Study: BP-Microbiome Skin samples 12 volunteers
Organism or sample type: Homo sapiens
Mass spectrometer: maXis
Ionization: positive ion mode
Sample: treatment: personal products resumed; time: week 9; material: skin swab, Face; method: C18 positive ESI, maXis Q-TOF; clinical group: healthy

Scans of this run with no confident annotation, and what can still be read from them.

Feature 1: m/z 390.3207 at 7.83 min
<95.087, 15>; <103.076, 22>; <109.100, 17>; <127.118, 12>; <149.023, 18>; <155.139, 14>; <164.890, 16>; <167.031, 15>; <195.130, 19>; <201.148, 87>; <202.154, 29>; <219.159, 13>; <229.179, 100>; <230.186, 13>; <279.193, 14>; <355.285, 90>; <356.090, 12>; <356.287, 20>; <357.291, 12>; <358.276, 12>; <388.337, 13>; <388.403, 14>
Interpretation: Tentative composition C21H44NO5+.
Peak assignments: 95.087 = C7H11+ | 103.076 = C5H11O2+ | 109.100 = C8H13+ | 201.148 = C11H21O3+ | 219.159 = C11H23O4+ | 229.179 = C13H25O3+ | 355.285 = C21H39O4+ (loss of H2O + NH3)

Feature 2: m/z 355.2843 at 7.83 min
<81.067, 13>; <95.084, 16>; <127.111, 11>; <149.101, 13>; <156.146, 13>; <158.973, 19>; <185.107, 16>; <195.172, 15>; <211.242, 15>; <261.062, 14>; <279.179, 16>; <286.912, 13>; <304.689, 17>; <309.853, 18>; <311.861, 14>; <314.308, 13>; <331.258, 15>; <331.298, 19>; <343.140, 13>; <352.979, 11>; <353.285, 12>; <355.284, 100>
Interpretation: Tentative composition C21H39O4+. Much of the strong signal is not assigned to this ion.

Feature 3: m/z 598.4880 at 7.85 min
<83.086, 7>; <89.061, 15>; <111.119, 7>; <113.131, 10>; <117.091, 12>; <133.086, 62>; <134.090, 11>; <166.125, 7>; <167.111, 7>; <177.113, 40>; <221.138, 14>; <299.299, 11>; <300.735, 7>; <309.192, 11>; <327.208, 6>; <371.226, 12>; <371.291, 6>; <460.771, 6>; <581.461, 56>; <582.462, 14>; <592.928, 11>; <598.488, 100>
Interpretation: Tentative composition C31H68NO9+. Confidence 0.66.
Peak assignments: 83.086 = C6H11+ | 117.091 = C6H13O2+ | 309.192 = C14H29O7+ | 371.226 = C16H35O9+ | 581.461 = C31H65O9+ (loss of NH3) | 598.488 = C31H68NO9+ (precursor)
Candidates for C31H64O9 [M+NH4]+, with the chance of each: CCCCCCCCCCCCCCCOCCOCCOCCOCCOCCOCCOCCOCCO: 20% | CC(C)(C)OCCCCCCCCCCCCCOCCOCCOCCOCCOCCOCCOCCO: 3% | not listed: 77%

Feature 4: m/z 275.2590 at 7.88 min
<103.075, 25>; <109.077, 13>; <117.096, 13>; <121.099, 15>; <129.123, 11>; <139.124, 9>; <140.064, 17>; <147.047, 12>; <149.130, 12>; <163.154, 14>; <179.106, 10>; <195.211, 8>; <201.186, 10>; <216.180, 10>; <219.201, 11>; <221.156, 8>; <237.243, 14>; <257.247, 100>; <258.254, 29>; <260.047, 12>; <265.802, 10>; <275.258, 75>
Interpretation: Ion C16H35O3+, likely [M+H]+ of C16H34O3; structure open. This scan alone may not settle the call. Confidence 0.72.
Peak assignments: 103.075 = C5H11O2+ | 195.211 = C14H27+ (loss of C2H8O3) | 201.186 = C12H25O2+ (loss of C4H10O) | 257.247 = C16H33O2+ (loss of H2O) | 275.258 = C16H35O3+ (precursor)

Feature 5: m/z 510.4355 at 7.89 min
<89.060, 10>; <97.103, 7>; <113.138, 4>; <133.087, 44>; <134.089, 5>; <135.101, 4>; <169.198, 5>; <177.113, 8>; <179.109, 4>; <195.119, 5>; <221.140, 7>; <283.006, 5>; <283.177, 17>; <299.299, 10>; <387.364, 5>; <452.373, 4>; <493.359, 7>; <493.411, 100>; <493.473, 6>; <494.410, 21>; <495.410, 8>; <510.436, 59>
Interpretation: Tentative composition C27H60NO7+. Another ion of the same compound would help confirm this. Confidence 0.69.
Peak assignments: 135.101 = C6H15O3+ | 283.177 = C12H27O7+ | 493.411 = C27H57O7+ (loss of NH3) | 510.436 = C27H60NO7+ (precursor)

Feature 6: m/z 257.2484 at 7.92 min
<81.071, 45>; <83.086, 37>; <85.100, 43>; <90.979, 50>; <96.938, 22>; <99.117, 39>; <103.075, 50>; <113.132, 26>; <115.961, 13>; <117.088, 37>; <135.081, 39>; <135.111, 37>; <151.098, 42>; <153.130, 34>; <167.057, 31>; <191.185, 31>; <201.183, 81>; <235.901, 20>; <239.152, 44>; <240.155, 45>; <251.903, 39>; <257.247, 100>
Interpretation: Ion C16H33O2+, likely [M+H]+ of C16H32O2; structure open.

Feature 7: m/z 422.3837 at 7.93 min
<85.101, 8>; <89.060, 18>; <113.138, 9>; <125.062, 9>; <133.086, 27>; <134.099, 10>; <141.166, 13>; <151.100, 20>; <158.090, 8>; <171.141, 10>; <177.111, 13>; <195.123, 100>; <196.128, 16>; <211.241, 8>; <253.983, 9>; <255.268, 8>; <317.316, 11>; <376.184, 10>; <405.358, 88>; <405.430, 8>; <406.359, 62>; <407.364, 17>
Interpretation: Ion C23H52NO5+, likely [M+NH4]+ of C23H48O5; structure open. This scan alone may not settle the call. Confidence 0.70.
Peak assignments: 85.101 = C6H13+ | 195.123 = C8H19O5+ | 211.241 = C15H31+ | 405.358 = C23H49O5+ (loss of NH3)
Candidates for C23H48O5 [M+NH4]+, with the chance of each: 2-[2-[2-(2-pentadecoxyethoxy)ethoxy]ethoxy]ethanol, CCCCCCCCCCCCCCCOCCOCCOCCOCCO: 30% | not listed: 70%

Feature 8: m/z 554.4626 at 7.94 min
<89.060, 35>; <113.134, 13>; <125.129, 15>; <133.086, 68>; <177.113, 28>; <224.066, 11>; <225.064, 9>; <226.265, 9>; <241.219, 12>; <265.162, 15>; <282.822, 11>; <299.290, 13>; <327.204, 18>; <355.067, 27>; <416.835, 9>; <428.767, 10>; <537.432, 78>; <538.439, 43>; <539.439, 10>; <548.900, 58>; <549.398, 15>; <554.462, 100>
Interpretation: Ion formula C29H64NO8+; adduct and structure open. This scan alone may not settle the call.
